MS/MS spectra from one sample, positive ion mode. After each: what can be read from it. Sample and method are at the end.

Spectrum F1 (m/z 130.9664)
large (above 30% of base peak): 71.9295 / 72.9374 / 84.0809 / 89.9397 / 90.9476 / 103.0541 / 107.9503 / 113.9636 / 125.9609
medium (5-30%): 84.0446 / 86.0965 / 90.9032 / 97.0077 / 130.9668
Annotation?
Likely inorganic or metal-containing ion. Observed at 0.6 min.

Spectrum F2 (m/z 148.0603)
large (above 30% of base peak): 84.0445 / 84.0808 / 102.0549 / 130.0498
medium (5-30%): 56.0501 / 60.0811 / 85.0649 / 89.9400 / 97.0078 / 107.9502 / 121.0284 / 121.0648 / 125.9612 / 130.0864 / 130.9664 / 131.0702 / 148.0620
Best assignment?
[M+H]+ of C5H9NO4; probably glutamic acid, NC(CCC(=O)O)C(=O)O or a near isomer. Class: Carboxylic acids and derivatives. Observed at 0.5 min.
Possible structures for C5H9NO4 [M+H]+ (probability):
  0.47 glutamic acid, NC(CCC(=O)O)C(=O)O
  0.53 not listed
Fragment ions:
  148.0620 C5H10NO4+ precursor
  130.0498 C5H8NO3+ loss of H2O
  102.0549 C4H8NO2+ loss of CH2O2
  84.0445 C4H6NO+ loss of CH2O2 + H2O
  60.0811 C3H10N+ loss of C2O4
  56.0501 C3H6N+ loss of C2H4O4

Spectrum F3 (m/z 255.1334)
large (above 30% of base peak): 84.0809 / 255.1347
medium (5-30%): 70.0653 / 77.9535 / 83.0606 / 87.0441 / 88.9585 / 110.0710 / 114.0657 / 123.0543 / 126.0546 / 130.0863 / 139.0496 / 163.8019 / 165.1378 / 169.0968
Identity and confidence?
Ion formula C12H19N2O4+; adduct and structure open. This scan alone may not settle the call. Observed at 0.4 min.
Possible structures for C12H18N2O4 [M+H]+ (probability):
  0.19 Pyridosine, Cc1cc(=O)c(O)cn1CCCCC(N)C(=O)O
  0.06 Furosine, NC(CCCCNCC(=O)c1ccco1)C(=O)O
  0.75 not listed
Fragment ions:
  255.1347 C12H19N2O4+ precursor
  169.0968 C8H13N2O2+ loss of C4H6O2
  165.1378 C10H17N2+ loss of C2H2O4
  139.0496 C6H7N2O2+
  130.0863 C6H12NO2+
  126.0546 C6H8NO2+
  123.0543 C6H7N2O+
  87.0441 C4H7O2+
  84.0809 C5H10N+
  83.0606 C4H7N2+
  70.0653 C4H8N+

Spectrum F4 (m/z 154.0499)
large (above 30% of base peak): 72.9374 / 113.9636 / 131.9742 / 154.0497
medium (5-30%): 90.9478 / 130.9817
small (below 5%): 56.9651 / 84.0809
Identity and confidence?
Likely inorganic or metal-containing ion. Observed at 0.6 min.

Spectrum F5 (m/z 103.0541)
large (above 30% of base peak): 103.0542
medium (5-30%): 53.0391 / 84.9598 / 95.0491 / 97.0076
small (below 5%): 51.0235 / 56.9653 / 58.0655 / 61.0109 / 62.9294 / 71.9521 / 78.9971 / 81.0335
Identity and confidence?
Ion formula C8H7+; adduct and structure open. This scan alone may not settle the call. Observed at 0.5 min.

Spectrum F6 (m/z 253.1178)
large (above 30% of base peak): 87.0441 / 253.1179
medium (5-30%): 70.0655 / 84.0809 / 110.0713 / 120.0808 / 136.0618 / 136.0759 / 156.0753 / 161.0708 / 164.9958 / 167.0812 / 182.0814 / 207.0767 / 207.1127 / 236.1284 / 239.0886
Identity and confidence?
Best ion formula, uncertain: C12H17N2O4+. Observed at 0.4 min.
Fragment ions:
  253.1179 C12H17N2O4+ precursor
  207.1127 C11H15N2O2+ loss of CH2O2
  207.0767 C10H11N2O3+ loss of C2H6O
  182.0814 C9H12NO3+ loss of C3H5NO
  167.0812 C8H11N2O2+ loss of C4H6O2
  161.0708 C9H9N2O+ loss of C3H8O3
  136.0759 C8H10NO+
  120.0808 C8H10N+
  87.0441 C4H7O2+
  84.0809 C5H10N+
  70.0655 C4H8N+

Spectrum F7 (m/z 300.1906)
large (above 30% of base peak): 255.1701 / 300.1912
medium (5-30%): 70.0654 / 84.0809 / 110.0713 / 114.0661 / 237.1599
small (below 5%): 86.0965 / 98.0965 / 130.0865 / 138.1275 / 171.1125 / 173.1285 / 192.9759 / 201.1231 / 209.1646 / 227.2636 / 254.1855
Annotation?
Best ion formula, uncertain: C14H26N3O4+. This scan alone may not settle the call. Observed at 0.5 min.
Fragment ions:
  300.1912 C14H26N3O4+ precursor
  255.1701 C13H23N2O3+ loss of CH3NO
  254.1855 C13H24N3O2+ loss of CH2O2
  237.1599 C13H21N2O2+ loss of CH5NO2
  209.1646 C12H21N2O+ loss of C2H5NO3
  201.1231 C9H17N2O3+ loss of C5H9NO
  173.1285 C8H17N2O2+
  171.1125 C8H15N2O2+
  138.1275 C9H16N+
  130.0865 C6H12NO2+
  114.0661 C4H8N3O+
  110.0713 C5H8N3+
  98.0965 C6H12N+
  86.0965 C5H12N+
  84.0809 C5H10N+
  70.0654 C4H8N+

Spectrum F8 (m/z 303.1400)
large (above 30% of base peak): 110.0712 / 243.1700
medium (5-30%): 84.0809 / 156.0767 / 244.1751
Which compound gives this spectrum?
By mass alone: 156.0767 C6H10N3O2+, 110.0712 C5H8N3+, 84.0809 C5H10N+. Commonly read as 110.0712 (histidine immonium), though other structures fit. Observed at 0.5 min.

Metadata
Organism: Mus musculus
MS platform: Q Exactive
Setting: chronic disruption of rhythms
Material: feces
Time: day 48
Social defeat: SD
Treatment: vehicle (borate-buffered saline)
Method: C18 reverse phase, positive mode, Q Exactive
Strain: C57BL/6N
Latitude and longitude as deposited: 40.10 N, 107.25 W
Project: ONR Primary - Stool
Repository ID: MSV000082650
